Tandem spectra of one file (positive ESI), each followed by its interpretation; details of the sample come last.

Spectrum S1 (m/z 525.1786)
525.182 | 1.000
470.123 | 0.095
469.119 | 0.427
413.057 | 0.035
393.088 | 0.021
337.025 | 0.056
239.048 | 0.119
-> Likely formula C25H34O8P2 ([M+H]+, ion C25H35O8P2+). It comes off at 1389 s.
Assigned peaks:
525.182: C25H35O8P2+ (precursor)
469.119: C21H27O8P2+ (C4H8 lost)
413.057: C17H19O8P2+
393.088: C22H18O5P+
337.025: C11H15O8P2+
239.048: C11H12O4P+
Ranked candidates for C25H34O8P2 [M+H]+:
CC(C)(C)c1ccc(OP2(=O)OCC3(CO2)COP(=O)(Oc2ccc(C(C)(C)C)cc2)OC3)cc1 (in silico): 12%
CC(C)(C)c1ccccc1OP1(=O)OCC2(CO1)COP(=O)(Oc1ccccc1C(C)(C)C)OC2 (in silico): 5%
none of these: 83%

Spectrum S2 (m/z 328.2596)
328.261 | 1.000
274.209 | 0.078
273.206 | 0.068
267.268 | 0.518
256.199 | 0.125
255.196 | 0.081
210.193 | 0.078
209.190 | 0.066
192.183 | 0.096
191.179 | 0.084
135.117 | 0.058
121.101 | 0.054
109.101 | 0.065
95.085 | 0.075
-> Tentatively the lipid FA 20:3 amide (C20H35NO, [M+Na]+). This ion alone may not settle the call. It comes off at 1395 s.
Assigned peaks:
328.261: C20H35NNaO+ (precursor)
255.196: C16H26NNa+•
209.190: C14H25O+
191.179: C14H23+
135.117: C10H15+
121.101: C9H13+
109.101: C8H13+
95.085: C7H11+

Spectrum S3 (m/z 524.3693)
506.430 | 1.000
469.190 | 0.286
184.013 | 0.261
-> Tentative composition C26H55NO7P+. This scan alone may not settle the call. Some main peaks are unassigned, so the spectrum may be mixed. It comes off at 1412 s.

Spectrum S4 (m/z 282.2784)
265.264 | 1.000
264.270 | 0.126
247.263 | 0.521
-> Tentative composition C18H36NO+. Some main peaks are unassigned, so the spectrum may be mixed. It comes off at 1421 s.

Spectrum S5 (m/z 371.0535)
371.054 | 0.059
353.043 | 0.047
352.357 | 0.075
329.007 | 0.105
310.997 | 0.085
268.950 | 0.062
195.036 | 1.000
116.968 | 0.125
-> Reads as metal adduct ion. It comes off at 1460 s.

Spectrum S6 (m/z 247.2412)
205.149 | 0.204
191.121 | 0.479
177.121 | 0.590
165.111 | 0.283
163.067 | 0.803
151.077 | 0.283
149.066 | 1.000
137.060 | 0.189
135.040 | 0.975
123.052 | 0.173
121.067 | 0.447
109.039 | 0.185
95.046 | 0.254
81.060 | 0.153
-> Ion formula C18H31+; adduct and structure open. This scan alone may not settle the call. Some main peaks are unassigned, so the spectrum may be mixed. It comes off at 1463 s.

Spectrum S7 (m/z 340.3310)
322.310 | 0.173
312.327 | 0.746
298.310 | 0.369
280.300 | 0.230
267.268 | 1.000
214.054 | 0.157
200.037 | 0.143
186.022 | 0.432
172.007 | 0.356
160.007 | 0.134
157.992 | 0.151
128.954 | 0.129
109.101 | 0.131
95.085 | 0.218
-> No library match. No formula scored well. Small ions: 109.101 C8H13+, 95.085 C7H11+. It comes off at 1470 s.

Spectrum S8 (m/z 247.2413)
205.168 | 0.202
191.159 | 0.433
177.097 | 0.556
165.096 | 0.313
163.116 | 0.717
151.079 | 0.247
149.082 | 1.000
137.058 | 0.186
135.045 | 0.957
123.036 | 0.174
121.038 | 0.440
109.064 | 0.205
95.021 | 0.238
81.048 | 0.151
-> Ion formula C18H31+; adduct and structure open. This scan alone may not settle the call. Some main peaks are unassigned, so the spectrum may be mixed. It comes off at 1529 s.

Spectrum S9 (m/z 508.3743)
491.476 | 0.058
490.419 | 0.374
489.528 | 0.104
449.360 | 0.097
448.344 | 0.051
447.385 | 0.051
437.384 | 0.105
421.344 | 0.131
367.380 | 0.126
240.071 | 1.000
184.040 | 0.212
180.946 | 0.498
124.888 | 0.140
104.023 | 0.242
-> Tentative composition C26H55NO6P+. It comes off at 1530 s.

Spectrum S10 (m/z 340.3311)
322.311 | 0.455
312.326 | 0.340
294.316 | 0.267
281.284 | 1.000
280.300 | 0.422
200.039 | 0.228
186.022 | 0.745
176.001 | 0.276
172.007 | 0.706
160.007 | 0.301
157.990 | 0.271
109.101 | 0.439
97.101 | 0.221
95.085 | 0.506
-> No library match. No formula scored well. Small ions: 109.101 C8H13+, 97.101 C7H13+, 95.085 C7H11+. It comes off at 1543 s.

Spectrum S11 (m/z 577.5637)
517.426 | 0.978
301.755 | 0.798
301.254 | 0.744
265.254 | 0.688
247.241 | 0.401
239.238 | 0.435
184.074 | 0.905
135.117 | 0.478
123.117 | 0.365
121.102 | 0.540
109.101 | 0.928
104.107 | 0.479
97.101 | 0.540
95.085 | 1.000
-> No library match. No formula scored well. Small ions: 135.117 C10H15+, 123.117 C9H15+, 121.102 C9H13+, 109.101 C8H13+, 104.107 C5H14NO+, 97.101 C7H13+, 95.085 C7H11+. Possible markers: 104.107 (choline). It comes off at 1547 s.

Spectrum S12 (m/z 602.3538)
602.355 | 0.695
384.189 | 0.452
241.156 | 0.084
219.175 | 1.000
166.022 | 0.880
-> Likely Cn1c(=O)n(Cc2cc(C(C)(C)C)c(O)c(C(C)(C)C)c2)c(=O)n(Cc2cc(C(C)(C)C)c(O)c(C(C)(C)C)c2)c1=O (C34H49N3O5, [M+Na]+). Class: Benzene and substituted derivatives. It comes off at 1548 s.
Assigned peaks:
602.355: C34H49N3NaO5+ (precursor)
384.189: C19H27N3NaO4+
241.156: C15H22NaO+
219.175: C15H23O+ (*Cc1cc(C(C)(C)C)c(O)c(C(C)(C)C)c1)
166.022: C4H5N3NaO3+
Ranked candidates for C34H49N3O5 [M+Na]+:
Cn1c(=O)n(Cc2cc(C(C)(C)C)c(O)c(C(C)(C)C)c2)c(=O)n(Cc2cc(C(C)(C)C)c(O)c(C(C)(C)C)c2)c1=O: 77%
none of these: 23%

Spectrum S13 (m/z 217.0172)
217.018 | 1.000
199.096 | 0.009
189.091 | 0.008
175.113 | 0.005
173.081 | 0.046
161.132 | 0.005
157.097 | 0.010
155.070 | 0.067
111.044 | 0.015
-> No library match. No formula scored well. Small ions: 111.044 C6H7O2+. It comes off at 1556 s.

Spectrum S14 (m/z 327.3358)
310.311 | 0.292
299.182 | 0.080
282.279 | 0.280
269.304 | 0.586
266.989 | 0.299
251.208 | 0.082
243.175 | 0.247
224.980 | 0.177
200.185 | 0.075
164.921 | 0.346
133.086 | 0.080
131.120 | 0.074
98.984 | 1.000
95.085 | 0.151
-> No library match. No formula scored well. Precursor loses NH3 to 310.311, C2H7N to 282.279. Small ions: 95.085 C7H11+. It comes off at 1571 s.

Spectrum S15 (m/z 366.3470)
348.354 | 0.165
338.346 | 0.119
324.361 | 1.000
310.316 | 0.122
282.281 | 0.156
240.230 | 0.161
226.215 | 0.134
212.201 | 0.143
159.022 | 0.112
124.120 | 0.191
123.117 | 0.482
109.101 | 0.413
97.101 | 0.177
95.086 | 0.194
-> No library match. No formula scored well. Small ions: 123.117 C9H15+, 109.101 C8H13+, 97.101 C7H13+, 95.086 C7H11+. It comes off at 1575 s.

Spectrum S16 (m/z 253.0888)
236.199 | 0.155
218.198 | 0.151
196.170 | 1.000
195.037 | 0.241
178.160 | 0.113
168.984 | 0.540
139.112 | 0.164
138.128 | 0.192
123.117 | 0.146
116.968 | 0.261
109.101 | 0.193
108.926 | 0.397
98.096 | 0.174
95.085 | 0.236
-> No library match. No formula scored well. Small ions: 139.112 C9H15O+, 123.117 C9H15+, 109.101 C8H13+, 95.085 C7H11+. It comes off at 1579 s.

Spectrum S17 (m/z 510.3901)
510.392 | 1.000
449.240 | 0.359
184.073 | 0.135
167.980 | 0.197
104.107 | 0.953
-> Tentatively the lipid LPC O-18:0 (C26H56NO6P, [M+H]+). It comes off at 1584 s.
Assigned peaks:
510.392: C26H57NO6P+ (precursor)
184.073: C5H15NO4P+
104.107: C5H14NO+

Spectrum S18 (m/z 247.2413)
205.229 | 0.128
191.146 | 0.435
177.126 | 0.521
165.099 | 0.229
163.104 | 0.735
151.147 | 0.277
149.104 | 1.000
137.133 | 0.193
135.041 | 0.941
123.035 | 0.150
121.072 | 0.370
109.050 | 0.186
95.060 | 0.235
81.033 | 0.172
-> Ion formula C18H31+; adduct and structure open. This scan alone may not settle the call. Some main peaks are unassigned, so the spectrum may be mixed. It comes off at 1593 s.

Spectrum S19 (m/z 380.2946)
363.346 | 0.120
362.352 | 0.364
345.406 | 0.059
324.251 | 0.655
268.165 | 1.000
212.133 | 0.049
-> Ion formula C26H38NO+; adduct and structure open. This scan alone may not settle the call. Some main peaks are unassigned, so the spectrum may be mixed. It comes off at 1636 s.

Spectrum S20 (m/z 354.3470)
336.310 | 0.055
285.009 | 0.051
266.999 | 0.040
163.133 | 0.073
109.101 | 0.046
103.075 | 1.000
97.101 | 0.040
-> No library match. No formula scored well. Small ions: 103.075 C5H11O2+. It comes off at 1654 s.

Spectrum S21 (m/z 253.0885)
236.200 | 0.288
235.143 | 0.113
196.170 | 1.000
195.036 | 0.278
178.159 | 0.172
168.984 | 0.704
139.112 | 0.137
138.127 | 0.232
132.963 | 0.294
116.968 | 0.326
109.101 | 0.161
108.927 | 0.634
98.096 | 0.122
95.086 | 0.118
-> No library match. No formula scored well. Small ions: 139.112 C9H15O+, 109.101 C8H13+, 95.086 C7H11+. It comes off at 1662 s.

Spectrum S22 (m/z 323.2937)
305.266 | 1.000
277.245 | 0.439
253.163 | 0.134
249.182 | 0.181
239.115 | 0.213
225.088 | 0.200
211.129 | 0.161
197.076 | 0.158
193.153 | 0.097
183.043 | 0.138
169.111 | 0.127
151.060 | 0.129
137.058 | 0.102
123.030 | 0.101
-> Ion formula C21H39O2+; adduct and structure open. This scan alone may not settle the call. Some main peaks are unassigned, so the spectrum may be mixed. It comes off at 1672 s.

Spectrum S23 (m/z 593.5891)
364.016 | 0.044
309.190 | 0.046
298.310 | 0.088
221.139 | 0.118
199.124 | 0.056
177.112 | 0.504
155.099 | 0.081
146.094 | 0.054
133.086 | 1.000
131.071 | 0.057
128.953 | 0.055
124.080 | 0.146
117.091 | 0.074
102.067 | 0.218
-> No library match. No formula scored well. Small ions: 133.086 C6H13O3+, 131.071 C6H11O3+. Possible markers: 133.086 (polyethylene glycol unit). It comes off at 1672 s.

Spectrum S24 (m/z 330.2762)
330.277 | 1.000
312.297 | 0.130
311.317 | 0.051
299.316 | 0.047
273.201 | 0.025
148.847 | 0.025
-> Ion formula C20H37NNaO+; adduct and structure open. This ion alone may not settle the call. It comes off at 1685 s.

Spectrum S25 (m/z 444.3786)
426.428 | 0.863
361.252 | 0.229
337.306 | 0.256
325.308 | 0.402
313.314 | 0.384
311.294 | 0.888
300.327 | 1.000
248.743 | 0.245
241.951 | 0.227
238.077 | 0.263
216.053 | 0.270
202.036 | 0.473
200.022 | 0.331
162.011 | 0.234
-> Reads as siloxane background ion. This scan alone may not settle the call. It comes off at 1687 s.

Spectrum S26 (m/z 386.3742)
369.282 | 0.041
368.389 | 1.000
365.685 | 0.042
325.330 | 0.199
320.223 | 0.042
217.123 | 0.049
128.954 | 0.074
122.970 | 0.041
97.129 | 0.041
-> Tentative composition C22H48N3O2+. This scan alone may not settle the call. It comes off at 1690 s.

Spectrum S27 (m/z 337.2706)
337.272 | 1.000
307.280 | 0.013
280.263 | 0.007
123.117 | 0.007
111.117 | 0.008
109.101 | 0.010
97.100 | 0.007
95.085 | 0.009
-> Tentative composition C19H38NaO3+. This ion alone may not settle the call. It comes off at 1719 s.
Assigned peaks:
337.272: C19H38NaO3+ (precursor)
123.117: C9H15+
111.117: C8H15+
109.101: C8H13+
97.100: C7H13+
95.085: C7H11+

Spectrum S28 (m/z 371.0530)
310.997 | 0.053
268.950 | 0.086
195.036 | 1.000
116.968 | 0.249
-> Reads as metal adduct ion. It comes off at 1729 s.

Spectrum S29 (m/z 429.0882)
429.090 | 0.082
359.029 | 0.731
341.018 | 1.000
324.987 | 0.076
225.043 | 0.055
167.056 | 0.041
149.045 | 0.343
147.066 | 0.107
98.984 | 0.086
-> Reads as siloxane background ion. It comes off at 1750 s.

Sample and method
Sample origin: Homo sapiens
Acquired on: LTQ Orbitrap Velos
Preparation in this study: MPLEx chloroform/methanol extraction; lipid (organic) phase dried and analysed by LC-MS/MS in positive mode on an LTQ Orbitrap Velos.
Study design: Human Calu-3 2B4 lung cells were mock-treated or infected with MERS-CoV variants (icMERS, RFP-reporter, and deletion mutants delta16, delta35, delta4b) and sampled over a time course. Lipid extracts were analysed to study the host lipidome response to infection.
Sample: material: Calu-3 2B4 cells; method: lipidomics, positive mode; time: 12 hours; treatment: mock infection
Dataset: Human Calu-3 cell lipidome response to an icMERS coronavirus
